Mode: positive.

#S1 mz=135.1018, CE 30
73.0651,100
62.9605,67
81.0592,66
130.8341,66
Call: Likely formula C6H14O3 ([M+H]+, ion C6H15O3+). Some main peaks are unassigned, so the spectrum may be mixed. Retention time: 3.3 min.

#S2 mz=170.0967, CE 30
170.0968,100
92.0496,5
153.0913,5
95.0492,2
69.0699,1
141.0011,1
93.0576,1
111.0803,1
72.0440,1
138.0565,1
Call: Ion formula C12H12N+; adduct and structure open. Retention time: 3.3 min.

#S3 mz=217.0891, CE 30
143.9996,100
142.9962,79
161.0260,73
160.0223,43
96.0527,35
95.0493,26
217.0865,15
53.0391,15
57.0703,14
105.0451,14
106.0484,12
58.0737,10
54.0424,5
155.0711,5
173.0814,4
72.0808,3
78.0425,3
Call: Reads as magnesium adduct ion (MgC4H16N3O4Na+). (p = 0.55). Retention time: 3.3 min.

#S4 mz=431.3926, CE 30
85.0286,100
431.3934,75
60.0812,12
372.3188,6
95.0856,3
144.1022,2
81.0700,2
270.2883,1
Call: Small ions: 85.0286 C4H5O2+, 60.0812 C3H10N+. Retention time: 3.3 min.

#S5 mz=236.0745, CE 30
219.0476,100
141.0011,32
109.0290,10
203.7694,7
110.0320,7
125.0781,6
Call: Best ion formula, uncertain: C12H14NO2S+. (p = 0.81). Retention time: 3.3 min.
Peak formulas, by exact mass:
109.0290 C6H5O2+
141.0011 C6H5O2S+
219.0476 C12H11O2S+

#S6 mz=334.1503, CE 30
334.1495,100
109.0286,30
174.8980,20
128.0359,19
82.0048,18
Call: Best ion formula, uncertain: C14H24NO8+. A better scan would help confirm this. (p = 0.79). Retention time: 3.3 min.
Peak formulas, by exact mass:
82.0048 C4H2O2+•
109.0286 C6H5O2+
334.1495 C14H24NO8+ precursor

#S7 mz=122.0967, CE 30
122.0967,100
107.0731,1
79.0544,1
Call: Likely formula C8H11N ([M+H]+, ion C8H12N+). A better scan would help confirm this. (p = 0.78). Retention time: 3.3 min.
Peak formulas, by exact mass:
79.0544 C6H7+
107.0731 C7H9N+•
122.0967 C8H12N+ precursor
Structure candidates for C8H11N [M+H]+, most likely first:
2,4,6-Trimethylpyridine, Cc1cc(C)nc(C)c1: 37%
N,N-Dimethylaniline, CN(C)c1ccccc1: 14%
3,5-Xylidine, Cc1cc(C)cc(N)c1: 12%
other: 37%

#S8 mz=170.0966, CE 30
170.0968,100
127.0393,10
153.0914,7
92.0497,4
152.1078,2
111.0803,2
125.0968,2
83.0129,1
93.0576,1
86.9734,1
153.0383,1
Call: Ion formula C12H12N+; adduct and structure open. A better scan would help confirm this. Retention time: 3.3 min.

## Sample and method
Species: Homo sapiens
Mass spectrometer: Thermo Q Exactive Plus Orbitrap
Run details: material: jejunum lumen supernatant; time: time point 2; method: HILIC, positive mode; factor: Time point 2
Data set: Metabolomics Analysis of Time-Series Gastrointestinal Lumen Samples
